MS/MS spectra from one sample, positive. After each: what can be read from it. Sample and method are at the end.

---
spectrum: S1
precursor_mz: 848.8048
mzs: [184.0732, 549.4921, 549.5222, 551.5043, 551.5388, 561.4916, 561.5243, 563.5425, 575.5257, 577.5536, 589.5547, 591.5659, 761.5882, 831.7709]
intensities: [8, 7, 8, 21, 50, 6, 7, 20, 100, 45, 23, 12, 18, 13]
Ion formula probably C54H106NO5+. Likely class: Glycerolipids. Observed at 10.9 min.
Peak formulas, by exact mass: 549.4921 C35H65O4+ | 551.5043 C35H67O4+ | 551.5388 C36H71O3+ | 561.5243 C37H69O3+ | 563.5425 C37H71O3+ | 575.5257 C37H69NO3+• | 577.5536 C38H73O3+ | 589.5547 C39H73O3+

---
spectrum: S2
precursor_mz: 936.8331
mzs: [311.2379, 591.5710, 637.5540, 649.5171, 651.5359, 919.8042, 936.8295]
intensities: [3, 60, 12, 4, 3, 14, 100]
Formula: undetermined. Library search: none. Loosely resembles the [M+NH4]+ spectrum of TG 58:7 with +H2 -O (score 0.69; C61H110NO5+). Observed at 10.9 min.

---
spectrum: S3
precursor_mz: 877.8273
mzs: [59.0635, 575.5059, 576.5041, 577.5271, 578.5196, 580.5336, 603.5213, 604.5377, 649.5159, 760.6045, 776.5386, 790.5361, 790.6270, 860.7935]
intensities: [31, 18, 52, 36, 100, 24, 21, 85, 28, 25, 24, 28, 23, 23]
Ion formula probably C55H109N2O5+. Another ion of the same compound would help confirm this. Observed at 10.9 min.

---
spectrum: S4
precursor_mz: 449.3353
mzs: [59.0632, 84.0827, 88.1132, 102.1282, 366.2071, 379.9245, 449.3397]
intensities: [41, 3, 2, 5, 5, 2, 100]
By mass alone: 102.1282 C6H16N+, 88.1132 C5H14N+. Formula: undetermined. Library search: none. Observed at 11.2 min.

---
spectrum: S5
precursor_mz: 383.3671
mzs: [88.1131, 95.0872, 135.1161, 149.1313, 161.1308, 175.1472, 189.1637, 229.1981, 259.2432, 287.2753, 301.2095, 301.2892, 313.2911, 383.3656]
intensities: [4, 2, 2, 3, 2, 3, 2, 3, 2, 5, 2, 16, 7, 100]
By mass alone: 88.1131 C5H14N+. Formula: undetermined. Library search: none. Observed at 11.5 min.

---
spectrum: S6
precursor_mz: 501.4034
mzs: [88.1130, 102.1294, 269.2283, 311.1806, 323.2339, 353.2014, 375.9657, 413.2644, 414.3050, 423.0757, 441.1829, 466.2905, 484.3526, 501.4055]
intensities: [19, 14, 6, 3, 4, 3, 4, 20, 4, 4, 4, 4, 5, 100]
By mass alone: 88.1130 C5H14N+. Formula: undetermined. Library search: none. Observed at 11.9 min.

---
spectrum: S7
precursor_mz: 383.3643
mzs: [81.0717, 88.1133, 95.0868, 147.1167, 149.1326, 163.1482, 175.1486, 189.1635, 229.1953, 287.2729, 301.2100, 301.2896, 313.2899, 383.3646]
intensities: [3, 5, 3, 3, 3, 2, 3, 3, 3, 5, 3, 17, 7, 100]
By mass alone: 163.1482 C12H19+, 149.1326 C11H17+, 147.1167 C11H15+, 95.0868 C7H11+. Formula: undetermined. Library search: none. Observed at 12.3 min.

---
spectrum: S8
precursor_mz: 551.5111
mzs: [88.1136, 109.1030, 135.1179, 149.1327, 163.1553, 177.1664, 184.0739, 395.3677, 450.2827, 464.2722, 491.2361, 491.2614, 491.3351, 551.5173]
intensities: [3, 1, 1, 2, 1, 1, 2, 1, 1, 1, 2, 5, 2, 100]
By mass alone: 163.1553 C6H19N4O+, 149.1327 C11H17+, 135.1179 C10H15+. Formula: undetermined. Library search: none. Observed at 12.4 min.

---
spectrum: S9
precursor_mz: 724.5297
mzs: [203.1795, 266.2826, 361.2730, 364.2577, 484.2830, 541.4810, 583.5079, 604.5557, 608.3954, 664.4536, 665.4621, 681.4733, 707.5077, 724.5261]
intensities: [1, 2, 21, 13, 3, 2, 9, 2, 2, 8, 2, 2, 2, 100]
A weak lead: PE O-36:5, C41H74NO7P, [M+H]+. Observed at 14.0 min.
Peak formulas, by exact mass: 203.1795 C15H23+ | 361.2730 C23H37O3+ | 484.2830 C25H43NO6P+ | 583.5079 C39H67O3+ | 724.5261 precursor

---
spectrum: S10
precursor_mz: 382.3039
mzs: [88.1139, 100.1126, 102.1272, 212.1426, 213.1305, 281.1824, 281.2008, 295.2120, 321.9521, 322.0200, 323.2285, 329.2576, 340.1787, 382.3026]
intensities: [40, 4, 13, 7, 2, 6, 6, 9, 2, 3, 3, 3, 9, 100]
By mass alone: 102.1272 C6H16N+, 100.1126 C6H14N+. Formula: undetermined. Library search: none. Observed at 14.1 min.

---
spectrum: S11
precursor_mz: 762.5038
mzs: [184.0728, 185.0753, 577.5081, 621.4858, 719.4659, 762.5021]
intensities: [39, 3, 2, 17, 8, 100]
Ion formula probably C41H74NNaO8P+. Observed at 14.2 min.
Peak formulas, by exact mass: 621.4858 C39H66NaO4+ | 719.4659 C39H69NaO8P+ (loss of C2H5N) | 762.5021 precursor

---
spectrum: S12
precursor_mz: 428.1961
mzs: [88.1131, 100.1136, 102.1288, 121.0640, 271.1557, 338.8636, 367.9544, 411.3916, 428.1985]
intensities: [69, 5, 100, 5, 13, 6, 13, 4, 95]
By mass alone: 102.1288 C6H16N+, 88.1131 C5H14N+. Tentative formulas, best first: C26H26N3O3+ (58% of fragment height). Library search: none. Observed at 14.9 min.

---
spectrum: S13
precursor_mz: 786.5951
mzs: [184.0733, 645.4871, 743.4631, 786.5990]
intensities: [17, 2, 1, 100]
Ion formula probably C44H85NO8P+. Observed at 15.6 min.
Peak formulas, by exact mass: 184.0733 C5H15NO4P+ | 645.4871 C36H70O7P+ | 786.5990 precursor

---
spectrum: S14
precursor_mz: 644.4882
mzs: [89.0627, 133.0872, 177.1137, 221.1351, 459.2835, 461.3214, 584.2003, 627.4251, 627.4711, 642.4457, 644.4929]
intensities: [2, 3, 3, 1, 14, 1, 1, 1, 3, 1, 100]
Tentatively CCCCCCCCCCCCOCCOCCOCCOCCOCCOCCOCCOCCOCCOCCO or a related isomer (C32H66O11, [M+NH4]+). Likely class: Organooxygen compounds. Observed at 15.8 min.
Peak formulas, by exact mass: 133.0872 C6H13O3+ | 177.1137 C8H17O4+ | 459.2835 C20H43O11+ | 627.4711 C32H67O11+ (loss of NH3) | 644.4929 precursor
Possible structures for C32H66O11 [M+NH4]+ (probability): 19% CCCCCCCCCCCCOCCOCCOCCOCCOCCOCCOCCOCCOCCOCCO | 3% CCCCCCCCCCC(C)OCCOCCOCCOCCOCCOCCOCCOCCOCCOCCO (in silico) | 78% none of these

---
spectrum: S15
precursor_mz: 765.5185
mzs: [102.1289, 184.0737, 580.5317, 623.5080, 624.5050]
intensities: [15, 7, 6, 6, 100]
Mass differences fit C2H8NO4P to 624.5050. By mass alone: 102.1289 C6H16N+. Formula: undetermined. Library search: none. Observed at 16.4 min.

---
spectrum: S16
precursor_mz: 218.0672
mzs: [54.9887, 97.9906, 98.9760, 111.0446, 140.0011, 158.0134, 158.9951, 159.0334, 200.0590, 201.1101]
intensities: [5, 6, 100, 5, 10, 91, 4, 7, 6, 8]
Likely calcium adduct ion: CaC5H17NO4Na+. Observed at 17.7 min.

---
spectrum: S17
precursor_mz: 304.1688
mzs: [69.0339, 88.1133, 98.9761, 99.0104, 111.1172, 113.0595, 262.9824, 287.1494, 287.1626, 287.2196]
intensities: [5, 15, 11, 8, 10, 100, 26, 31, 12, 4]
By mass alone: 111.1172 C8H15+, 69.0339 C4H5O+. Formula: undetermined. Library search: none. Observed at 18.8 min.

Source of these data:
Source: Mus musculus
Enos background: +/+
Health: diabetic
Material: kidney
Genotype: db/db
Project: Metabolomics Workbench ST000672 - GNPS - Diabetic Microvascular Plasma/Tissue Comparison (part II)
